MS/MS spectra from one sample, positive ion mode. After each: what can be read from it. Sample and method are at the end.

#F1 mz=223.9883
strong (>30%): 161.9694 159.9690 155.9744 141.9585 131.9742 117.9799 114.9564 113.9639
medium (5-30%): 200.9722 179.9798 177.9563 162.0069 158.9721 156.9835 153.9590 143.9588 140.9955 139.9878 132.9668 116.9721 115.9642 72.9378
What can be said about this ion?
Likely inorganic or metal-containing ion. It comes off at 27.6 min.

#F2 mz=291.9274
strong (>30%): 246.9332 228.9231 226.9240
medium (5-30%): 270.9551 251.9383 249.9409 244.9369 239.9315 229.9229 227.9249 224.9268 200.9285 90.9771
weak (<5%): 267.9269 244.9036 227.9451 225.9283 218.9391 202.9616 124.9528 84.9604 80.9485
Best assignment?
Likely inorganic or metal-containing ion. It comes off at 27.6 min.

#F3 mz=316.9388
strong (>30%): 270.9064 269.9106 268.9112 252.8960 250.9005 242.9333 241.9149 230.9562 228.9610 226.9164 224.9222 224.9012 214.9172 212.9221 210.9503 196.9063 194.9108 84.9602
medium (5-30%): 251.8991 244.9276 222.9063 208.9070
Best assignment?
Likely inorganic or metal-containing ion. It comes off at 27.6 min.

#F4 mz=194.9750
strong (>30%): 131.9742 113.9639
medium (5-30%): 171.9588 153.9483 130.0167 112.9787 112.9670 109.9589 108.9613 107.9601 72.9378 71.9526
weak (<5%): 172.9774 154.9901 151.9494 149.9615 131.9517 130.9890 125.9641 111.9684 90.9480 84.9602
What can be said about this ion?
Likely inorganic or metal-containing ion. It comes off at 27.7 min.

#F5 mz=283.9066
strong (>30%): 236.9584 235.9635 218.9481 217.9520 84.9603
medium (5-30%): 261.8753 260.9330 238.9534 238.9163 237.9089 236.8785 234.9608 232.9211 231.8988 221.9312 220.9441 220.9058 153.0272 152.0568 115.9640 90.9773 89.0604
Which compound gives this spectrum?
Likely inorganic or metal-containing ion. It comes off at 27.7 min.

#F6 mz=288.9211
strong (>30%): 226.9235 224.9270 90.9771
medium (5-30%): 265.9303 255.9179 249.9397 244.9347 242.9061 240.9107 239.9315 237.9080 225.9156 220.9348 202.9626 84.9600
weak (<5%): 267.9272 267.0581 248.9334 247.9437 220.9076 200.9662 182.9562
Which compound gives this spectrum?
Likely inorganic or metal-containing ion. It comes off at 27.7 min.

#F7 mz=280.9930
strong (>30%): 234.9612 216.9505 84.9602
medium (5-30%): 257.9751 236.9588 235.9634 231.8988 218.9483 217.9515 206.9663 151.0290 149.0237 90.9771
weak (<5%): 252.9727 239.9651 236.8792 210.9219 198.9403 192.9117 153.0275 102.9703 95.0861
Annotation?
Likely inorganic or metal-containing ion. It comes off at 27.7 min.

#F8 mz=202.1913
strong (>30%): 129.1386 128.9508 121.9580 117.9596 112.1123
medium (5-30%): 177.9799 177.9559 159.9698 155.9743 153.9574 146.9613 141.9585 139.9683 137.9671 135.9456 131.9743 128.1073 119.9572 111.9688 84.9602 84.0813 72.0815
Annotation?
Ion formula probably C10H24N3O+. This spectrum alone may not be enough to confirm it. Some main peaks are unassigned, so the spectrum may be mixed. It comes off at 27.7 min.

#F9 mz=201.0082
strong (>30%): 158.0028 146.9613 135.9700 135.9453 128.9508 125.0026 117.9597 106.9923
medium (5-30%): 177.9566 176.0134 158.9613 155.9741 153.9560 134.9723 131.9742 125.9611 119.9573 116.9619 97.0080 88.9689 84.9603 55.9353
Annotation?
Likely inorganic or metal-containing ion. It comes off at 27.6 min.

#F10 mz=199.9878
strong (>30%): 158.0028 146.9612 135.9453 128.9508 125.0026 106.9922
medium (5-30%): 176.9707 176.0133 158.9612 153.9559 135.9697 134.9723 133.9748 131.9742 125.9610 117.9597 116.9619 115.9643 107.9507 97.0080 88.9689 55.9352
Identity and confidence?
Reads as iron adduct ion (FeC5H8N2O3+). It comes off at 27.7 min.

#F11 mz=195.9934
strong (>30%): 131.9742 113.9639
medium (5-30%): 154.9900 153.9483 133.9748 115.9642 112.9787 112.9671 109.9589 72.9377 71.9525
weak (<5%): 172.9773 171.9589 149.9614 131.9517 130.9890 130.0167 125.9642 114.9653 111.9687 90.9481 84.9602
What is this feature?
Likely inorganic or metal-containing ion. It comes off at 27.7 min.

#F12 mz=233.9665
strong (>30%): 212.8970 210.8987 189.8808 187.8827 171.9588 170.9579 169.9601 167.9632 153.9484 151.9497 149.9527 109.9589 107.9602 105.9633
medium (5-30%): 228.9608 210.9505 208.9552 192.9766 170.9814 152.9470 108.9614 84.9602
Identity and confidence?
Likely inorganic or metal-containing ion. It comes off at 27.6 min.

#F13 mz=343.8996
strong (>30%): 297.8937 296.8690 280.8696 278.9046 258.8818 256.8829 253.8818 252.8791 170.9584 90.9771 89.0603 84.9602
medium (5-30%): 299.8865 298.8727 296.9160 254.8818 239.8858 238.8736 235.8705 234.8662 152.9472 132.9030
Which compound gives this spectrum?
Likely inorganic or metal-containing ion. It comes off at 27.7 min.

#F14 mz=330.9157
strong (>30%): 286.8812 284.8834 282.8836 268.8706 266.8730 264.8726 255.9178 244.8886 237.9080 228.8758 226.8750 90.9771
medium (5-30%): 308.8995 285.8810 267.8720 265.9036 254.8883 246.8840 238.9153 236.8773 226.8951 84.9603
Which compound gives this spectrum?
Likely inorganic or metal-containing ion. It comes off at 27.7 min.

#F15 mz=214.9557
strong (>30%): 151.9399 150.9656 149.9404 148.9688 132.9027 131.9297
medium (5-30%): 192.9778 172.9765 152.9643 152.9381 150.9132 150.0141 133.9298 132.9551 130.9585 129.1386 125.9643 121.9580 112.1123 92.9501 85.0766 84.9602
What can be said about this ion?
Likely inorganic or metal-containing ion. It comes off at 27.7 min.

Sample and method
Organism or sample type: Streptomyces nojiriensis
Mass spectrometer: Q Exactive HF
Study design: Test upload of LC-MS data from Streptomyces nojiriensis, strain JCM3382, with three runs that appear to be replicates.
Strain: JCM3382
Study: Test upload 20210730 test Data set
